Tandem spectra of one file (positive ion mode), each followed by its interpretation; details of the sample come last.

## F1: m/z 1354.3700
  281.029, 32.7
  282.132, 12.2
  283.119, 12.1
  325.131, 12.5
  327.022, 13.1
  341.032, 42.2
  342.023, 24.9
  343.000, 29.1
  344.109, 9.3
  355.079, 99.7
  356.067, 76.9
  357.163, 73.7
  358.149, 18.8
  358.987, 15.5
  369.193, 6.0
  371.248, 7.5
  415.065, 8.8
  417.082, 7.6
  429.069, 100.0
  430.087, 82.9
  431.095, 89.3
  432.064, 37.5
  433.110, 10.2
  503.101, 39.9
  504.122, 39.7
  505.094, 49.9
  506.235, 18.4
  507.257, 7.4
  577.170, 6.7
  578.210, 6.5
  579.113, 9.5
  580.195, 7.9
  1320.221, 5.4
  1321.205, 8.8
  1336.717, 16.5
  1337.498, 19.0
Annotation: Reads as siloxane background ion. This scan alone may not settle the call. Confidence 0.93. Eluted at 26.5 min.

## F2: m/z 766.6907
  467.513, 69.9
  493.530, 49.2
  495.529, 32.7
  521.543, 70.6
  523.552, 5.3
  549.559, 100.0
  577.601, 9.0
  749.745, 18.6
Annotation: Best ion formula, uncertain: C47H92NO6+. This scan alone may not settle the call. Eluted at 26.6 min.

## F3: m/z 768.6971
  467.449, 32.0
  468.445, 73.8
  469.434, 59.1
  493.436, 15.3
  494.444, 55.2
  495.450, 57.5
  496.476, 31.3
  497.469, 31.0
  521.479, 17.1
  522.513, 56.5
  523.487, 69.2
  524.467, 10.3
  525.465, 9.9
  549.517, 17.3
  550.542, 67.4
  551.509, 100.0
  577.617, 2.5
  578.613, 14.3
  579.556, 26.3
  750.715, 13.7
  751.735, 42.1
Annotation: Best ion formula, uncertain: C47H92NO6+. The selected precursor is its M+2 isotope peak. Eluted at 26.7 min.

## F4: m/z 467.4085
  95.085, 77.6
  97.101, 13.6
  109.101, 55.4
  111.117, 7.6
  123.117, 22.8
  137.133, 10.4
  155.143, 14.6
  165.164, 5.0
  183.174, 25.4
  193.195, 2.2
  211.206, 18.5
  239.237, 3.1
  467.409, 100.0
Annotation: Best ion formula, uncertain: C29H55O4+. Class: Glycerolipids. Confidence 0.66. Eluted at 26.7 min.

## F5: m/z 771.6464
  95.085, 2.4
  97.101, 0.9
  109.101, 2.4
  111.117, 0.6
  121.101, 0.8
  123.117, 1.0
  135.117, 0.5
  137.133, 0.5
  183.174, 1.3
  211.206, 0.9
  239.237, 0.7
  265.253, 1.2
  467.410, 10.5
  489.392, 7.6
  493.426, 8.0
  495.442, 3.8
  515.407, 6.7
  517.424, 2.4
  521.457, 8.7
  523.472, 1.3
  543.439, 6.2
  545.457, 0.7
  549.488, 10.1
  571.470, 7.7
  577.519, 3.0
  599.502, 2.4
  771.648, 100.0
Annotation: Likely formula C47H88O6 ([M+Na]+, ion C47H88NaO6+). Class: Glycerolipids. Confidence 0.89. Eluted at 26.7 min.

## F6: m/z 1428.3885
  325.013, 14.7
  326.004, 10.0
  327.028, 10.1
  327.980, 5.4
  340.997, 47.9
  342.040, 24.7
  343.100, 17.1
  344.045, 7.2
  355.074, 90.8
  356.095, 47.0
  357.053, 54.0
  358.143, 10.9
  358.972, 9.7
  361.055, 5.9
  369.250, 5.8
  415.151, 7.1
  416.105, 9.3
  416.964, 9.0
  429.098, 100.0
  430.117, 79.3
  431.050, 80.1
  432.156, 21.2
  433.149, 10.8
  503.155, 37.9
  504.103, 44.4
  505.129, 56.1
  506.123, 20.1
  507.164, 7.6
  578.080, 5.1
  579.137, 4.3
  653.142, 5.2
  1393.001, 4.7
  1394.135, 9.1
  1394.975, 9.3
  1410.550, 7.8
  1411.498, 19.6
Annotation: Reads as siloxane background ion. This scan alone may not settle the call. Confidence 0.93. Eluted at 26.7 min.

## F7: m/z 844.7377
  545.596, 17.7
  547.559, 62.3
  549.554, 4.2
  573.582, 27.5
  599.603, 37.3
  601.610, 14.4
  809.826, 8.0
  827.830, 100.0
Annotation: Ion formula C53H98NO6+; adduct and structure open. This scan alone may not settle the call. Eluted at 26.8 min.

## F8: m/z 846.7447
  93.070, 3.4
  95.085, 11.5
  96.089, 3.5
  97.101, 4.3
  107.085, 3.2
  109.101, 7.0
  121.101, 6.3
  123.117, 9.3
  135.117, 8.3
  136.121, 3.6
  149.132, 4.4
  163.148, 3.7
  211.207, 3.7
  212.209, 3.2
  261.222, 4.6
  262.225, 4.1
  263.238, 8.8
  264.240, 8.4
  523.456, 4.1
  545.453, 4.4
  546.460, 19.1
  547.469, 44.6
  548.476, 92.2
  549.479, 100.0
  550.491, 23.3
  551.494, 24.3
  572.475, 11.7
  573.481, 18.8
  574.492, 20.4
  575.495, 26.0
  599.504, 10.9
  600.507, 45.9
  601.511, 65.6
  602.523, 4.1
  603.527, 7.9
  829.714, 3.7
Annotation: Ion formula C53H98NO6+; adduct and structure open. The selected precursor is its M+2 isotope peak. Eluted at 26.9 min.

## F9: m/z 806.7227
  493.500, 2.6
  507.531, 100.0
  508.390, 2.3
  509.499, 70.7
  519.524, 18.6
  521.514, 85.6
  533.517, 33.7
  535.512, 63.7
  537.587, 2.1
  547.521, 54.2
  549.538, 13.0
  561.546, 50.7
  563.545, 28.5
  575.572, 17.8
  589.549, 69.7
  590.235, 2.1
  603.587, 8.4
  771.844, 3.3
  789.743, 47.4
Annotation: Ion formula C50H96NO6+; adduct and structure open. This scan alone may not settle the call. Eluted at 26.9 min.

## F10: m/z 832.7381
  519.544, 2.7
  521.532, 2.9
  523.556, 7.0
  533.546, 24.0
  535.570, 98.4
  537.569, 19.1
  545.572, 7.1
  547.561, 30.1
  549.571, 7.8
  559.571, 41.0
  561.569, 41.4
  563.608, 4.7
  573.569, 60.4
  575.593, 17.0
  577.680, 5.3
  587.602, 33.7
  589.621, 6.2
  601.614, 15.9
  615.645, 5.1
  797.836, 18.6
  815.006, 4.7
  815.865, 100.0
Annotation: Best ion formula, uncertain: C52H98NO6+. Eluted at 27.1 min.

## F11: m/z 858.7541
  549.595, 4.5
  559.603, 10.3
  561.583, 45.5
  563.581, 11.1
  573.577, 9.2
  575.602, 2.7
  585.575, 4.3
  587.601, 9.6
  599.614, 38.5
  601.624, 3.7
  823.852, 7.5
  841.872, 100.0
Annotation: Best ion formula, uncertain: C54H100NO6+. Eluted at 27.1 min.

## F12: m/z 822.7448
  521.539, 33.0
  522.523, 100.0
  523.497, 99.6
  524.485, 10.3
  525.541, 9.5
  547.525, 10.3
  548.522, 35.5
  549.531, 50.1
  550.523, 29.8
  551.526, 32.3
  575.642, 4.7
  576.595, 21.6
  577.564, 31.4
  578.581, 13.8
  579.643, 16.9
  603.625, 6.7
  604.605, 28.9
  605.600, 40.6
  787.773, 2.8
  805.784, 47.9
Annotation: Best ion formula, uncertain: C51H98NO6+. The selected precursor is its M+2 isotope peak. Eluted at 27.2 min.

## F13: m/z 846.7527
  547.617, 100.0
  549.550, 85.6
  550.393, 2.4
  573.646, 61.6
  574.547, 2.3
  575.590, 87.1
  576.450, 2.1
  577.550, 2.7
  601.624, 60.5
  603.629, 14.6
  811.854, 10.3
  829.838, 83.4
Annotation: Best ion formula, uncertain: C53H100NO6+. This scan alone may not settle the call. Eluted at 27.2 min.

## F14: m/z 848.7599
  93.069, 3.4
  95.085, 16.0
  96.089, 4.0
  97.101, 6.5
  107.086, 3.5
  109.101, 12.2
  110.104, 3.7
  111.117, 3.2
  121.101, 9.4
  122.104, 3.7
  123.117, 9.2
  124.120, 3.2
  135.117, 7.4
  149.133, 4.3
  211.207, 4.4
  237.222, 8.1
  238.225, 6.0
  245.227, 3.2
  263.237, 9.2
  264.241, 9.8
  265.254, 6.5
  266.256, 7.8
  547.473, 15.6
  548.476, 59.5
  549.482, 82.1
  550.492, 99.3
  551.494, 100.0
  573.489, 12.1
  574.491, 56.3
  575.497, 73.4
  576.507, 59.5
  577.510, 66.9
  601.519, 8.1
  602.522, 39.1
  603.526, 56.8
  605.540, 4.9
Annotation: Ion formula C53H100NO6+; adduct and structure open. The selected precursor is its M+2 isotope peak. Eluted at 27.3 min.

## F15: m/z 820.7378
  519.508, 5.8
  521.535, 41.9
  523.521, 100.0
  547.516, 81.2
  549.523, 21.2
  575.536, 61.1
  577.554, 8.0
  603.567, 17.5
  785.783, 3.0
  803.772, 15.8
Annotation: Ion formula C51H98NO6+; adduct and structure open. This scan alone may not settle the call. Eluted at 27.3 min.

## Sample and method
Organism: Homo sapiens
Acquired on: LTQ Velos ETD
Study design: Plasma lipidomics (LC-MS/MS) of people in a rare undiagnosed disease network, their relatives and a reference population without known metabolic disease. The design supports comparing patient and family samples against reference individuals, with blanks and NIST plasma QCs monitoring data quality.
Material: blood plasma
Clinical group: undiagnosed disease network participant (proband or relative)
Method: LC-MS/MS lipidomics positive mode
Title: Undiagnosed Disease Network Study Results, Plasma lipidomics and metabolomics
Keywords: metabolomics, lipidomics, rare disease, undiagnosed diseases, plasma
